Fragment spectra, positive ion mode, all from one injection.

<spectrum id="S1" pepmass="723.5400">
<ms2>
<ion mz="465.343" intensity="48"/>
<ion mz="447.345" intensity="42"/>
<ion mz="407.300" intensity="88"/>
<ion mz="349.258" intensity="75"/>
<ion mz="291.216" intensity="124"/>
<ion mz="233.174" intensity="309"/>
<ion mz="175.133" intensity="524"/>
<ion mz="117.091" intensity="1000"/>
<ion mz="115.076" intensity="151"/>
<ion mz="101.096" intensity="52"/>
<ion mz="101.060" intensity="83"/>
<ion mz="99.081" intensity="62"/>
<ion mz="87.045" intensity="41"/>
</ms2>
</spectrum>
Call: By mass alone: 115.076 C6H11O2+, 101.096 C6H13O+, 101.060 C5H9O2+, 99.081 C6H11O+. Formula: undetermined. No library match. RT = 532 s

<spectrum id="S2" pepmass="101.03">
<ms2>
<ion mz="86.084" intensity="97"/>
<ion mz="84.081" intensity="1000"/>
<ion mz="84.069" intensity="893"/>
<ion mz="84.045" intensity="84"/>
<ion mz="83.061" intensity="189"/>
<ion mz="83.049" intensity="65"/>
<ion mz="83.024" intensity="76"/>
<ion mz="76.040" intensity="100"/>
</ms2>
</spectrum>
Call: Formula: undetermined. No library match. RT = 536 s

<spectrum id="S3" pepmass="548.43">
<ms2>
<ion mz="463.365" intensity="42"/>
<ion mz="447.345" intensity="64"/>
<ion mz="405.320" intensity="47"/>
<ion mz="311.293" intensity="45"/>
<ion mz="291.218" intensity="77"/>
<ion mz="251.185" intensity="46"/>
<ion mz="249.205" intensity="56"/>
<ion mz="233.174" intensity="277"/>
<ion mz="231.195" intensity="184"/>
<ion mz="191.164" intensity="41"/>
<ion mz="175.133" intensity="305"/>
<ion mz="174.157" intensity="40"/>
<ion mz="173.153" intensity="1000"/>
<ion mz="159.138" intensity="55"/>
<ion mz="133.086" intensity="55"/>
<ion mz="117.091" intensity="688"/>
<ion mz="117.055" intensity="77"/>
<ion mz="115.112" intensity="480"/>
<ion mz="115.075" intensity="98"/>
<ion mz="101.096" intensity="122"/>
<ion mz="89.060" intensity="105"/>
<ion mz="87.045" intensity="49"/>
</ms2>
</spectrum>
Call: By mass alone: 117.055 C5H9O3+, 101.096 C6H13O+, 89.060 C4H9O2+. Formula: undetermined. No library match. RT = 539 s

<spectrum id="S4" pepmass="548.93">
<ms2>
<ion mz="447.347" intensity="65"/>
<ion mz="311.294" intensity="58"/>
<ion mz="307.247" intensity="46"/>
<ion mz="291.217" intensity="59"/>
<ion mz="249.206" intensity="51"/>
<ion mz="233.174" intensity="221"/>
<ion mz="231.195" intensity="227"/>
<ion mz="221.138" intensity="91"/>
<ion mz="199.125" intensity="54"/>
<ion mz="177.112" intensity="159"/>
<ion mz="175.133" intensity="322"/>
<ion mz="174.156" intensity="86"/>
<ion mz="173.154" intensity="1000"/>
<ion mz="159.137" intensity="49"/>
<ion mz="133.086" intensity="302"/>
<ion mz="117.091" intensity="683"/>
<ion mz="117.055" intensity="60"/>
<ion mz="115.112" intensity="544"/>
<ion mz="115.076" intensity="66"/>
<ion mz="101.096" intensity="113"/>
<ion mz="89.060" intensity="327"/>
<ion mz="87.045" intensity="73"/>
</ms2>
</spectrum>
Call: By mass alone: 117.055 C5H9O3+, 115.112 C7H15O+, 89.060 C4H9O2+, 87.045 C4H7O2+. Possible markers: 89.060 (polyethylene glycol unit). Formula: undetermined. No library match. RT = 539 s

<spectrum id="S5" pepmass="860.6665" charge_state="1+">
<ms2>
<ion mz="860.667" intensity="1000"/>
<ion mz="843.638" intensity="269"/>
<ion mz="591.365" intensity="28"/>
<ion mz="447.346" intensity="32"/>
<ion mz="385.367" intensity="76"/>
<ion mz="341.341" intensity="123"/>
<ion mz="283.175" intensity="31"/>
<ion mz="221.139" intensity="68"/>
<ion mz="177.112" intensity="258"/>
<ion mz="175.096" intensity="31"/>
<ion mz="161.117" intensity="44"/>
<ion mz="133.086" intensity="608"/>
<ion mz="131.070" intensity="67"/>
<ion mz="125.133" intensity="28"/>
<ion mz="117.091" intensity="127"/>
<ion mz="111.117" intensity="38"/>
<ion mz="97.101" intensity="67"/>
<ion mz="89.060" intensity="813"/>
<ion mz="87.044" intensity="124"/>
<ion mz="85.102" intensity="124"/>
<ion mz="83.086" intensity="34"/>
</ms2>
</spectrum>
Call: By mass alone: 161.117 C8H17O3+, 97.101 C7H13+, 89.060 C4H9O2+, 87.044 C4H7O2+, 85.102 C6H13+. Possible markers: 89.060 (polyethylene glycol unit). Formula: undetermined. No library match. RT = 541 s

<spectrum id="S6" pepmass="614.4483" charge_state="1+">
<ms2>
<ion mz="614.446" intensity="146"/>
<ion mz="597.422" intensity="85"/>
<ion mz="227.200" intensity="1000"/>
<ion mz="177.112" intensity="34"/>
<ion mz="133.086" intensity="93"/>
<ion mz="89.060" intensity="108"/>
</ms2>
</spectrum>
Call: By mass alone: 89.060 C4H9O2+. Formula: undetermined. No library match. RT = 541 s

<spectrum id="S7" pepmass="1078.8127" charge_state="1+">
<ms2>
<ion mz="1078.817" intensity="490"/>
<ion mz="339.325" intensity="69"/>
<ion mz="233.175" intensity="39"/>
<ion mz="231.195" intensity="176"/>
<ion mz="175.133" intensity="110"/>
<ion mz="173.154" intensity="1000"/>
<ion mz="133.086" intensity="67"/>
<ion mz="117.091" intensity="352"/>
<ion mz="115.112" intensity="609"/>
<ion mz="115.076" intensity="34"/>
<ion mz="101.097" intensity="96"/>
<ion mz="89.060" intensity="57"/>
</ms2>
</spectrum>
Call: By mass alone: 115.112 C7H15O+, 101.097 C6H13O+, 89.060 C4H9O2+. Formula: undetermined. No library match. RT = 541 s

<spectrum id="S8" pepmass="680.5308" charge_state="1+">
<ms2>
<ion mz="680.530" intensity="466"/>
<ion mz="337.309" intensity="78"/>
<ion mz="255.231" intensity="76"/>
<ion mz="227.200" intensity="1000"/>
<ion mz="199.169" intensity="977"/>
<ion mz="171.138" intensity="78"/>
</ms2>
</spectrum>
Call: Formula: undetermined. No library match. RT = 542 s

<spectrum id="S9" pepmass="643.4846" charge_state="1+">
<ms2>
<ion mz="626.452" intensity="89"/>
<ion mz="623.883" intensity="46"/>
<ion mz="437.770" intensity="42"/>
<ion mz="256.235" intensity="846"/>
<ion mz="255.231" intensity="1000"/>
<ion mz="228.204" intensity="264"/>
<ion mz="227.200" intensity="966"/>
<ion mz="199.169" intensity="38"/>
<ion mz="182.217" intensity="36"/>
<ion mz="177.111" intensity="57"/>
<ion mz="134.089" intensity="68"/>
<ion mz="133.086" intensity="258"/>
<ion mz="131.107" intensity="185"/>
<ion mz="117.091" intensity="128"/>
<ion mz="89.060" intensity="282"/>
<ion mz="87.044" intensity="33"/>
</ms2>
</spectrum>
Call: By mass alone: 117.091 C6H13O2+, 89.060 C4H9O2+. Possible markers: 89.060 (polyethylene glycol unit). Formula: undetermined. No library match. RT = 542 s

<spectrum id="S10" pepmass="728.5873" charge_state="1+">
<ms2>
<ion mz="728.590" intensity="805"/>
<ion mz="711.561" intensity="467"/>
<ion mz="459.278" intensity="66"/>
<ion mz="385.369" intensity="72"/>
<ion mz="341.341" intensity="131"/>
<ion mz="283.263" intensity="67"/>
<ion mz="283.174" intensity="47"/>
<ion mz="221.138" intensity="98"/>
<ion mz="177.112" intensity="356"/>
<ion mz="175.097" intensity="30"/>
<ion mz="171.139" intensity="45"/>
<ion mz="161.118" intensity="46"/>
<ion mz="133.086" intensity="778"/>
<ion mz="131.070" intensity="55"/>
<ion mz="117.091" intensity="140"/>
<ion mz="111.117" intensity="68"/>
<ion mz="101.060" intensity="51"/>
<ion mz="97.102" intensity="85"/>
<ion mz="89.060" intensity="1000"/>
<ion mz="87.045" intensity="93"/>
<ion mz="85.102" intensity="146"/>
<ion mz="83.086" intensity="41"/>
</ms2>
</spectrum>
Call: By mass alone: 111.117 C8H15+, 101.060 C5H9O2+, 97.102 C7H13+, 89.060 C4H9O2+, 87.045 C4H7O2+, 85.102 C6H13+. Possible markers: 89.060 (polyethylene glycol unit). Formula: undetermined. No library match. RT = 543 s

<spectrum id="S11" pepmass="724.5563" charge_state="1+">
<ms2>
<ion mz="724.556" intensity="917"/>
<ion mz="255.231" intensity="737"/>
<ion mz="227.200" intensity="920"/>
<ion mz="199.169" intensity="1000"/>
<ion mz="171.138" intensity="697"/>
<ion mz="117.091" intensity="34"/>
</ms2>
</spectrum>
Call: Formula: undetermined. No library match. RT = 544 s

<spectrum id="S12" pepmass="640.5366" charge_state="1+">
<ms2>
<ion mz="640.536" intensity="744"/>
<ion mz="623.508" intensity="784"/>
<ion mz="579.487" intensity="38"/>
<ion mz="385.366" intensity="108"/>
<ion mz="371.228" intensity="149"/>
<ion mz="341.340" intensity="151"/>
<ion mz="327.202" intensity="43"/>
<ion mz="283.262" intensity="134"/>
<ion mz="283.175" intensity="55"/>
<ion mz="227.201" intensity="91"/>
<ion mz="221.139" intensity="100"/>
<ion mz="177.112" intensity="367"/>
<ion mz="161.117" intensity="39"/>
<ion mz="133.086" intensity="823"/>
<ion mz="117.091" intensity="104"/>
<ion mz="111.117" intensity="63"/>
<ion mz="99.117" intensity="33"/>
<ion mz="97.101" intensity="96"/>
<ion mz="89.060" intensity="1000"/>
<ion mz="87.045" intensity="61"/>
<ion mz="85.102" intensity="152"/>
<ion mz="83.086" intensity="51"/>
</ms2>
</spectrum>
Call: By mass alone: 111.117 C8H15+, 97.101 C7H13+, 89.060 C4H9O2+, 87.045 C4H7O2+, 85.102 C6H13+, 83.086 C6H11+. Possible markers: 89.060 (polyethylene glycol unit). Formula: undetermined. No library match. RT = 546 s

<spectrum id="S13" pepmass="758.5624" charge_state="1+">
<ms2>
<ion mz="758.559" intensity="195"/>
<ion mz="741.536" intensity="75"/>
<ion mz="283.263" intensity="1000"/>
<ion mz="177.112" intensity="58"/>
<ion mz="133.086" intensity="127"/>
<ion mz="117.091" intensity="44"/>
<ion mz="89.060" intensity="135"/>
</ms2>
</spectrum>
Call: By mass alone: 89.060 C4H9O2+. Formula: undetermined. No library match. RT = 546 s

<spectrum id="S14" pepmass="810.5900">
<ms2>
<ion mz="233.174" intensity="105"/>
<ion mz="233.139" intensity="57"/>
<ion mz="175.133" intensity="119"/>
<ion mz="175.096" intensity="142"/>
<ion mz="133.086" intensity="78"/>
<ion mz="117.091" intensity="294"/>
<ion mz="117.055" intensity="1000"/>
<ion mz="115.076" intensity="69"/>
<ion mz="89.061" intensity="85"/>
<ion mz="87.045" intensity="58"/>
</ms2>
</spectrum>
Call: By mass alone: 117.055 C5H9O3+, 115.076 C6H11O2+, 89.061 C4H9O2+, 87.045 C4H7O2+. Formula: undetermined. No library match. RT = 546 s

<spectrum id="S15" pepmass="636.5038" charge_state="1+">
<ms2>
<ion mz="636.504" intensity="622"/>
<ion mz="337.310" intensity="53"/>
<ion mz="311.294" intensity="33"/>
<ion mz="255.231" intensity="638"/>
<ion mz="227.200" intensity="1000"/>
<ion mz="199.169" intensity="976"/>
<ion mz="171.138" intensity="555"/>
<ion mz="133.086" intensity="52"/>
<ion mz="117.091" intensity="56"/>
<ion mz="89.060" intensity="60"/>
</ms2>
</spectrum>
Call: By mass alone: 117.091 C6H13O2+, 89.060 C4H9O2+. Formula: undetermined. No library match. RT = 547 s

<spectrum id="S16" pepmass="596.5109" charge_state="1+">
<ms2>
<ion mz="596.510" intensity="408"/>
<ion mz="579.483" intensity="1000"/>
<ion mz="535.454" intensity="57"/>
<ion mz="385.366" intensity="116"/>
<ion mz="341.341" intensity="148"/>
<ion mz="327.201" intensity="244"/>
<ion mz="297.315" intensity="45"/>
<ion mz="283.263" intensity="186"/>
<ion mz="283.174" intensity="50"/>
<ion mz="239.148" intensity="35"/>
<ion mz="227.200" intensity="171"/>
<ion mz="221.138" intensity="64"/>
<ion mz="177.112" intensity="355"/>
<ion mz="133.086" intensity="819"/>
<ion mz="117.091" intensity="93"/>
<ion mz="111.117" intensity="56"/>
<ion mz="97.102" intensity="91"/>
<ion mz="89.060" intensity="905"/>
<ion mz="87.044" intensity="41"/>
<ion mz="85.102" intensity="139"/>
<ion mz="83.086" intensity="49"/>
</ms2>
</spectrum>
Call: By mass alone: 111.117 C8H15+, 97.102 C7H13+, 89.060 C4H9O2+, 85.102 C6H13+. Possible markers: 89.060 (polyethylene glycol unit). Formula: undetermined. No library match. RT = 547 s

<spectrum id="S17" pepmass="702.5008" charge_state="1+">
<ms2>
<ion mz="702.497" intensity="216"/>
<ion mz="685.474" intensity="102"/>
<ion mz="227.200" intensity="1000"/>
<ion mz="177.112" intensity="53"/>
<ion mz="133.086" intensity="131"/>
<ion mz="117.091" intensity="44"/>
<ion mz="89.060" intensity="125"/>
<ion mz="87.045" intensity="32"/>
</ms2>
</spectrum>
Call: By mass alone: 89.060 C4H9O2+. Formula: undetermined. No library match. RT = 547 s

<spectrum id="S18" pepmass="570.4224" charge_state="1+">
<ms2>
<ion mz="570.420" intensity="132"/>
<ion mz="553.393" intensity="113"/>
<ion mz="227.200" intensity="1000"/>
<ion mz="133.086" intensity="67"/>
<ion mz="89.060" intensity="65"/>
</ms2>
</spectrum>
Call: By mass alone: 89.060 C4H9O2+. Formula: undetermined. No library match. RT = 549 s

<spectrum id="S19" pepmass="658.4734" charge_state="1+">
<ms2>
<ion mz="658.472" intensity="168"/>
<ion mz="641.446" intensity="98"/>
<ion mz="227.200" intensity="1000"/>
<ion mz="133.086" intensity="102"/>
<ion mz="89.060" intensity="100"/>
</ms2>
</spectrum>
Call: By mass alone: 89.060 C4H9O2+. Formula: undetermined. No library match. RT = 550 s

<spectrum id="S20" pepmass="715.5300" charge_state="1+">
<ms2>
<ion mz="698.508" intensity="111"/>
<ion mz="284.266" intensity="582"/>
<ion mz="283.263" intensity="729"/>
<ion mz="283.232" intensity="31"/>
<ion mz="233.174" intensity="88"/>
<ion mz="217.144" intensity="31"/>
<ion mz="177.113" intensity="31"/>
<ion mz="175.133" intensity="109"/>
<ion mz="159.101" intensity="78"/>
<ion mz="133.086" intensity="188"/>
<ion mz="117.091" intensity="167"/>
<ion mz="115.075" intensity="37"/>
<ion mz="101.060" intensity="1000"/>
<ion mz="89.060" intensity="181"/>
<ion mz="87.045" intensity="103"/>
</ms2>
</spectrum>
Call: By mass alone: 117.091 C6H13O2+, 101.060 C5H9O2+, 89.060 C4H9O2+, 87.045 C4H7O2+. Possible markers: 89.060 (polyethylene glycol unit). Formula: undetermined. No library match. RT = 552 s

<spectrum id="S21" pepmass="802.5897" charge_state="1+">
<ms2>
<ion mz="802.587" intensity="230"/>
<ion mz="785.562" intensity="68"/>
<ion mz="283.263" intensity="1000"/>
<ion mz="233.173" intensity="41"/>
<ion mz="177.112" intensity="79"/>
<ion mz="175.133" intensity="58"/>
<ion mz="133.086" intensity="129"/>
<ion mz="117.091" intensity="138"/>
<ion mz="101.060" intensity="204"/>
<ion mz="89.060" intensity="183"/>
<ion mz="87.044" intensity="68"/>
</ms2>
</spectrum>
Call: By mass alone: 101.060 C5H9O2+, 89.060 C4H9O2+, 87.044 C4H7O2+. Possible markers: 89.060 (polyethylene glycol unit). Formula: undetermined. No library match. RT = 553 s

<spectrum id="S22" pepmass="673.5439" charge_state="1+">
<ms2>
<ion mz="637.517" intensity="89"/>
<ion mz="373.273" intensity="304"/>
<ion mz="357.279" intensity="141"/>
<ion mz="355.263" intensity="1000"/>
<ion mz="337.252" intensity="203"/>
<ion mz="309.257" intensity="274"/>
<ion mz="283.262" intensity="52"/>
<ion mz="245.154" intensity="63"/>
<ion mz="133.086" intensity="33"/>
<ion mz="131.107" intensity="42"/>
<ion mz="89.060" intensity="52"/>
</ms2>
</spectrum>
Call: By mass alone: 89.060 C4H9O2+. Formula: undetermined. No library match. RT = 553 s

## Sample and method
Organism: Homo sapiens
Acquired on: Q Exactive
Study design: Fecal samples from participants of a citizen-science gut microbiome project (American Gut and UK gut) were analysed by mass spectrometry.
Sample metadata: method: Q Exactive; material: feces
Data set: AMG SeedGrant
MassIVE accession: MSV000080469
